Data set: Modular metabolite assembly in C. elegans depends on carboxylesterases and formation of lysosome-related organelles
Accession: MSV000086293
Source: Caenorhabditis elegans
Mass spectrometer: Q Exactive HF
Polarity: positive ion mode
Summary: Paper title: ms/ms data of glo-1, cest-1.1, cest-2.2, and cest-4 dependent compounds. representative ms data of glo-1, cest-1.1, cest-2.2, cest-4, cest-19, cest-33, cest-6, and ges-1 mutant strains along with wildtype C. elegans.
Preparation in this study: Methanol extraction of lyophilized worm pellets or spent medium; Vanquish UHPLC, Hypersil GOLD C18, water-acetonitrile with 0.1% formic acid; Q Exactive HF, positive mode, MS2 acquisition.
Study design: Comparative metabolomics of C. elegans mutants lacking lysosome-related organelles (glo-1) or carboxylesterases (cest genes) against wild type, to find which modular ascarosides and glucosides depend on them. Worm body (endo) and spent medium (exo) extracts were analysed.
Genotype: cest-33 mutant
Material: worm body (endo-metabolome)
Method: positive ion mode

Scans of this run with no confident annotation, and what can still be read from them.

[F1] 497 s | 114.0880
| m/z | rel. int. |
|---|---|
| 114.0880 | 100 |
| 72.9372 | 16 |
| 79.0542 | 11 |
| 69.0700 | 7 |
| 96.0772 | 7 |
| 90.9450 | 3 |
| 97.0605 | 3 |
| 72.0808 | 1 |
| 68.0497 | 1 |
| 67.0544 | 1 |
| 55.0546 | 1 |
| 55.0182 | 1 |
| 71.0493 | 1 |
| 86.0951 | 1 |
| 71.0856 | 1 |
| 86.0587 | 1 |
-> Losses from the precursor: NH3 to 97.0605, H2O to 96.0772. Formula: undetermined. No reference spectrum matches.

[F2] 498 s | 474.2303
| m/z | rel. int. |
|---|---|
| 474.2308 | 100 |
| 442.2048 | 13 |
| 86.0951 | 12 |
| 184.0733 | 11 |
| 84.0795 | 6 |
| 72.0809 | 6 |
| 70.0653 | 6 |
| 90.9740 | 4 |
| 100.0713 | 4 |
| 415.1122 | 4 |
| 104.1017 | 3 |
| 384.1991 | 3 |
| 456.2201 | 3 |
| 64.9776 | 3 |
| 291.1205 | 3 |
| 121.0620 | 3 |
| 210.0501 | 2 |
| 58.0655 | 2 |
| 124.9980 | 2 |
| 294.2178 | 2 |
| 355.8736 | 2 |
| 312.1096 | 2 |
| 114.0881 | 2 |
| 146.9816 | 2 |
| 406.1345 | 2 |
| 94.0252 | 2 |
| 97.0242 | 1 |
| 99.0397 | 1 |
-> Fragments with one fitting formula: 72.0809 C4H10N+. Formula: undetermined. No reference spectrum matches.

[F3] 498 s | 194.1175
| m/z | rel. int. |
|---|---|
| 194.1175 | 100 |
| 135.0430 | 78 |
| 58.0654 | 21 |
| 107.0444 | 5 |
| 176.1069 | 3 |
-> Tentatively (4-carboxyphenyl)methyl-trimethylazanium, C[N+](C)(C)Cc1ccc(C(=O)O)cc1 (C11H16NO2, [M]+). Confidence 0.58.
Assigned peaks: 58.0654: C3H8N+; 135.0430: C8H7O2+ (C3H9N lost); 194.1175: precursor
Possible structures for C11H16NO2 [M]+ (probability): (4-carboxyphenyl)methyl-trimethylazanium, C[N+](C)(C)Cc1ccc(C(=O)O)cc1: 0.58; (3-carboxyphenyl)methyl-trimethylazanium, C[N+](C)(C)Cc1cccc(C(=O)O)c1: 0.06; something else: 0.36

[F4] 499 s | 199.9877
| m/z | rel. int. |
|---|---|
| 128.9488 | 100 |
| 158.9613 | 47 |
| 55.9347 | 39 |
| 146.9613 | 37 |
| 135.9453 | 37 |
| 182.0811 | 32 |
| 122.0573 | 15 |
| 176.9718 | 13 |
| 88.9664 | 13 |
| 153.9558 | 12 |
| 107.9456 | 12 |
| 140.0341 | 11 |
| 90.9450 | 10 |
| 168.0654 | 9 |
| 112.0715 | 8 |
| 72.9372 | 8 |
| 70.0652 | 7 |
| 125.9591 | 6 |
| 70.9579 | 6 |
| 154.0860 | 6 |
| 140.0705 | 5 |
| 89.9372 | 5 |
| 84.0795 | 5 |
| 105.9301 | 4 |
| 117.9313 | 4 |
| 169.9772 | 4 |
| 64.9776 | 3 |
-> Likely inorganic or metal-containing ion. Confidence 0.80.

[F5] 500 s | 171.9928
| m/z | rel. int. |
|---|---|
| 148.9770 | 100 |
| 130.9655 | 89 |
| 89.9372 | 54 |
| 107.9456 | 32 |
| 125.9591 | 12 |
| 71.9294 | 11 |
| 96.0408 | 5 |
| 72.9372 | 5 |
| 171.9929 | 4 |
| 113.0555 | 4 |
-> Likely inorganic or metal-containing ion. Confidence 0.80.

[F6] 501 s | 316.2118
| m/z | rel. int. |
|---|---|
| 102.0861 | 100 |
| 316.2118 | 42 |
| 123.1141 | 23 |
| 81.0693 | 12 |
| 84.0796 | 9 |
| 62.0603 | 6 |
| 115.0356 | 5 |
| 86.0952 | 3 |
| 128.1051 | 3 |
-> The ion is C16H30NO5+. This scan alone may not settle the call. Some main peaks are unassigned, so the spectrum may be mixed.

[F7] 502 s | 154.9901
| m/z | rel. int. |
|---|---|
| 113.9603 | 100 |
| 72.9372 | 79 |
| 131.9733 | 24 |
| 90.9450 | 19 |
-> Likely inorganic or metal-containing ion. Confidence 0.80.

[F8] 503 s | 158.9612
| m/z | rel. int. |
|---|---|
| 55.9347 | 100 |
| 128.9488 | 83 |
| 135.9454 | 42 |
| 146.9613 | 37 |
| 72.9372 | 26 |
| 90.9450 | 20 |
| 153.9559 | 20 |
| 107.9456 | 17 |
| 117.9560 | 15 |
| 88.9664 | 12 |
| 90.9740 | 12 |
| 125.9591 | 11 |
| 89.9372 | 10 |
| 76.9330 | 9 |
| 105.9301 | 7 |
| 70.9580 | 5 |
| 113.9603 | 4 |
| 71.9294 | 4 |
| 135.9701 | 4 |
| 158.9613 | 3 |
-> Likely inorganic or metal-containing ion. Confidence 0.80.

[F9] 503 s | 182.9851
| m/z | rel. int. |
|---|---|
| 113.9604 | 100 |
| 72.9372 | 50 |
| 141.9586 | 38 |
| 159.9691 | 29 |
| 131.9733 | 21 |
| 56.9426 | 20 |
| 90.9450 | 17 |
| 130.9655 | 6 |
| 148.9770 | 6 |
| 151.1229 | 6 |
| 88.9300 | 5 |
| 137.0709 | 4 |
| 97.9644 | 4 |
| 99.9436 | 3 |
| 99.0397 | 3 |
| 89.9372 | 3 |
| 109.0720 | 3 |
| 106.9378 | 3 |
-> Likely inorganic or metal-containing ion. Confidence 0.80.

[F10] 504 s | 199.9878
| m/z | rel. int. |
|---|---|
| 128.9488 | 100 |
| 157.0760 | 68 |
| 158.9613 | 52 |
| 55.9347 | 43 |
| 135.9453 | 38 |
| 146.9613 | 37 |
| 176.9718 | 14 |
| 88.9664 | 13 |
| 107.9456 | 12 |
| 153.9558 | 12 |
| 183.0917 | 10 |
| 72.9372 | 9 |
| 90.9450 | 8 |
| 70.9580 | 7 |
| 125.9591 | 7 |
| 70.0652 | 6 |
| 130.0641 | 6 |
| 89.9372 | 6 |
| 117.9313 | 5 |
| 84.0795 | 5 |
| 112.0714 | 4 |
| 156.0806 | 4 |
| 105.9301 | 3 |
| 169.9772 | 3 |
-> Likely inorganic or metal-containing ion. Confidence 0.80.

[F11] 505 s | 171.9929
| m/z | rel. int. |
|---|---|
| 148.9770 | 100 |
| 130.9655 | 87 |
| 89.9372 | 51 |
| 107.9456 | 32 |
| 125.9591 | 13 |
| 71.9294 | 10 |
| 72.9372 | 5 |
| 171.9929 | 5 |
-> Likely inorganic or metal-containing ion. Confidence 0.80.

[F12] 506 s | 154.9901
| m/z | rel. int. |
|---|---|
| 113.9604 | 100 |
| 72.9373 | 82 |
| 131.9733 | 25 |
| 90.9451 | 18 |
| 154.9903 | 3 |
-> Likely inorganic or metal-containing ion. Confidence 0.80.

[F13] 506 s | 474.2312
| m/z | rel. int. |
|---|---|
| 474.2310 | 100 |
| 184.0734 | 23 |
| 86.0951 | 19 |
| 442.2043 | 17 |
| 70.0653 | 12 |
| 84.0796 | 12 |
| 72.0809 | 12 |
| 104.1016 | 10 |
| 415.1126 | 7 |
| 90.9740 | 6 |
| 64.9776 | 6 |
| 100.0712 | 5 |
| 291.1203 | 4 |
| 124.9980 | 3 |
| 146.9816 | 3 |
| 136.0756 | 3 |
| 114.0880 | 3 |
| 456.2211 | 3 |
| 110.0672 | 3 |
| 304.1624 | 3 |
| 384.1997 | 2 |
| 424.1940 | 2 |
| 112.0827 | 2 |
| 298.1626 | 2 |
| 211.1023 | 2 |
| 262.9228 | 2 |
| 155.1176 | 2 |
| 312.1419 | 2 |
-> Fragments with one fitting formula: 155.1176 C8H15N2O+. Formula: undetermined. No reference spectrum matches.

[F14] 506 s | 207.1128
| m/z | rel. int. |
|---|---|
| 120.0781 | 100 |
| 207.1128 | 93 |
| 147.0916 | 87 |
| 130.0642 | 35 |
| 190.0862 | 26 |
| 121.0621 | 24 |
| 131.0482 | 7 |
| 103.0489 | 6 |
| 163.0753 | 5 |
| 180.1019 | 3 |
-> Likely formula C11H14N2O2 ([M+H]+, ion C11H15N2O2+). Class: Carboxylic acids and derivatives. Confidence 0.83.
Assigned peaks: 103.0489: C3H7N2O2+; 130.0642: C9H8N+ (C2H7NO2 lost); 131.0482: C9H7O+ (C2H8N2O lost); 147.0916: C9H11N2+ (C2H4O2 lost); 163.0753: C10H11O2+ (CH4N2 lost); 190.0862: C11H12NO2+ (NH3 lost); 207.1128: precursor
Possible structures for C11H14N2O2 [M+H]+ (probability): COC(=O)C(Cc1ccccc1)N=CN (in silico): 0.14; something else: 0.86

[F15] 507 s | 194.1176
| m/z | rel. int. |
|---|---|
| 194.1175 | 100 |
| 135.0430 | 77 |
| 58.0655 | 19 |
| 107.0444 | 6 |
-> Tentatively (4-carboxyphenyl)methyl-trimethylazanium, C[N+](C)(C)Cc1ccc(C(=O)O)cc1 (C11H16NO2, [M]+). Confidence 0.58.
Assigned peaks: 58.0655: C3H8N+; 135.0430: C8H7O2+ (C3H9N lost); 194.1175: precursor
Possible structures for C11H16NO2 [M]+ (probability): (4-carboxyphenyl)methyl-trimethylazanium, C[N+](C)(C)Cc1ccc(C(=O)O)cc1: 0.58; (3-carboxyphenyl)methyl-trimethylazanium, C[N+](C)(C)Cc1cccc(C(=O)O)c1: 0.06; something else: 0.36

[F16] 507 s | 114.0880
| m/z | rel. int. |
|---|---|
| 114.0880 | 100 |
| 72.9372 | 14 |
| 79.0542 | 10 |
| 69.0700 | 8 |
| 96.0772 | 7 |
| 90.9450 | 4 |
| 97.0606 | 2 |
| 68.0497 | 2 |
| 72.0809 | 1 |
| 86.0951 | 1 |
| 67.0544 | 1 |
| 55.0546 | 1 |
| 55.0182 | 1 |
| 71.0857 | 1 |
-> Losses from the precursor: NH3 to 97.0606, H2O to 96.0772. Formula: undetermined. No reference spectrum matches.

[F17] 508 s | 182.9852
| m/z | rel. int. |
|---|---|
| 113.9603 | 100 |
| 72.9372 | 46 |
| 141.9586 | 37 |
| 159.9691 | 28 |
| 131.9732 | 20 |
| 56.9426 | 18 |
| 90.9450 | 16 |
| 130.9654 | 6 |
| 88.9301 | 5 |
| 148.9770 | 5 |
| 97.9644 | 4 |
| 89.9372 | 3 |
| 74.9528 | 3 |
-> Likely inorganic or metal-containing ion. Confidence 0.80.

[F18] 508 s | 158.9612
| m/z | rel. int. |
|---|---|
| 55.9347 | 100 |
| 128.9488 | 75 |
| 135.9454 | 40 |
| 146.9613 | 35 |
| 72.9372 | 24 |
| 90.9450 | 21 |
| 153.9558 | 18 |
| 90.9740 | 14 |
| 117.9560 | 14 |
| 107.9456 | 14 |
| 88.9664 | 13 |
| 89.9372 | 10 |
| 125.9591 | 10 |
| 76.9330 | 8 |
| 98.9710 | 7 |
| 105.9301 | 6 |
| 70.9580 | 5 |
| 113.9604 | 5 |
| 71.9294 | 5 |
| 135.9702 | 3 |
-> Likely inorganic or metal-containing ion. Confidence 0.80.

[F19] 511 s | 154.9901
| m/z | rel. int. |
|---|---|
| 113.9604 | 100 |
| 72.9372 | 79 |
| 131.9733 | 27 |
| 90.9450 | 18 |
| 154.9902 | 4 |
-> Likely inorganic or metal-containing ion. Confidence 0.80.
